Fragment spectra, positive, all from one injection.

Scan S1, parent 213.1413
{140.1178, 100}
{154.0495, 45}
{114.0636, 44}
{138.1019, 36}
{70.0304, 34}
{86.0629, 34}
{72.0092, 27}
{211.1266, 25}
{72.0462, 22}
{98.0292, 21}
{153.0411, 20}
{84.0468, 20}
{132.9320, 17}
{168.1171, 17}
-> No formula scored well. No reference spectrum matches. RT 182 s.

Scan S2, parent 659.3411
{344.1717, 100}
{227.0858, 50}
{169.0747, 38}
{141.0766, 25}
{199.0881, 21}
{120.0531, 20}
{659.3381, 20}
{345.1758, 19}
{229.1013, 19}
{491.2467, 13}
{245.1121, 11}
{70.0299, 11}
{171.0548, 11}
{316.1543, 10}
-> Tentative composition C32H47N6O9+. The call may need more than this one scan. Estimated probability 0.69. RT 183 s.
Peak assignments: 659.3381 C32H47N6O9+ precursor | 491.2467 C19H35N6O9+ | 344.1717 C17H22N5O3+ | 316.1543 C18H22NO4+ | 245.1121 C8H15N5O4+• | 229.1013 C18H13+ | 227.0858 C18H11+ | 171.0548 C10H7N2O+ | 141.0766 C5H9N4O+
Possible structures for C32H46N6O9 [M+H]+ (probability): CC(N)C(=O)N1CCCC1C(=O)NC(Cc1ccccc1)C(=O)N1CCCC1C(=O)NC(CCC(=O)O)C(=O)NC(C(=O)O)C(C)C (in silico) (0.15) | something else (0.85)

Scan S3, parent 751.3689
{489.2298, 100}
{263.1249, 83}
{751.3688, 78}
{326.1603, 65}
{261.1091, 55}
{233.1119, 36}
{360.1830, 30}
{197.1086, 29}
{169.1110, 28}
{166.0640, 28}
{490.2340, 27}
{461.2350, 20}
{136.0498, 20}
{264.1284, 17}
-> Tentative composition C38H51N6O10+. The call may need more than this one scan. Estimated probability 0.67. RT 186 s.
Peak assignments: 751.3688 C38H51N6O10+ precursor | 489.2298 C19H33N6O9+ | 461.2350 C18H33N6O8+ | 263.1249 C11H15N6O2+ | 136.0498 C6H6N3O+
Possible structures for C38H50N6O10 [M+H]+ (probability): CC(C)C(NC(=O)C1CCCN1C(=O)C(N)Cc1ccc(O)cc1)C(=O)NC(CCC(=O)O)C(=O)N1CCCC1C(=O)NC(Cc1ccccc1)C(=O)O (0.49) | something else (0.51)

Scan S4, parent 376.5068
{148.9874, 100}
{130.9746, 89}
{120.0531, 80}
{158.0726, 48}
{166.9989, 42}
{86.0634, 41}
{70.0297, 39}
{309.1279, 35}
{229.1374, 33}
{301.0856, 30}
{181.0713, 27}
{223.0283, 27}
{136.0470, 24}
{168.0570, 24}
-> Likely inorganic or metal-containing ion. This scan alone may not settle the call. Estimated probability 0.78. RT 198 s.

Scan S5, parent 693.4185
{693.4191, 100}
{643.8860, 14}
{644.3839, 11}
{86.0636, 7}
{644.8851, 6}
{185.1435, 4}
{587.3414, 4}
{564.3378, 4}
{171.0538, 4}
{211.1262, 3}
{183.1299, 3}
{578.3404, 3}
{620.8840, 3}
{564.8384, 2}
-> No formula scored well. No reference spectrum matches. RT 214 s.

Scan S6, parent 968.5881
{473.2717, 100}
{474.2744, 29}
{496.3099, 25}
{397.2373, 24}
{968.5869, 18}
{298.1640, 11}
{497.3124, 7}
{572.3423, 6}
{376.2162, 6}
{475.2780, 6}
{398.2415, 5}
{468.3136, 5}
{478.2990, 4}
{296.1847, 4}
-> C49H78N9O11+; most likely C49H77N9O11 as [M+H]+. No structure assigned. Likely class: Polypeptides. Estimated probability 0.90. RT 217 s.
Peak assignments: 968.5869 C49H78N9O11+ precursor | 478.2990 C19H40N7O7+ | 376.2162 C10H30N7O8+ | 298.1640 C15H24NO5+
Possible structures for C49H77N9O11 [M+H]+ (probability): CC(C)CC(NC(=O)C(Cc1ccccc1)NC(=O)C1CCCN1C(=O)C1CCCN1C(=O)C(NC(=O)C(NC(=O)C(NC(=O)C1CCCN1C(=O)C(N)C(C)O)C(C)C)C(C)C)C(C)C)C(=O)O (0.38) | something else (0.62)

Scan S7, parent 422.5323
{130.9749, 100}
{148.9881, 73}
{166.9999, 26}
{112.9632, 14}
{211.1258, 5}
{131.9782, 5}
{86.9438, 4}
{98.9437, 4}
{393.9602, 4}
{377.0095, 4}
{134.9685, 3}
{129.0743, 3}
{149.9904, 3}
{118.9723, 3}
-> Likely inorganic or metal-containing ion. Estimated probability 0.80. RT 222 s.

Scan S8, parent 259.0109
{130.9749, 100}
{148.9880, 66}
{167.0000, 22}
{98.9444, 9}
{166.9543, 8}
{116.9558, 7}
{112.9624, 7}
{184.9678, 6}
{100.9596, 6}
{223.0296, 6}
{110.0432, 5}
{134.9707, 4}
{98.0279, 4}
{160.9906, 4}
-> Likely inorganic or metal-containing ion. This scan alone may not settle the call. Estimated probability 0.78. RT 250 s.

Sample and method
Species named by the depositors: Skin microbe isolates
Instrument: impact HD
This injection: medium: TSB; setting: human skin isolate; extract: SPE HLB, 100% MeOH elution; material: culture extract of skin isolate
Project: Human Skin Microbiome Isolates
Repository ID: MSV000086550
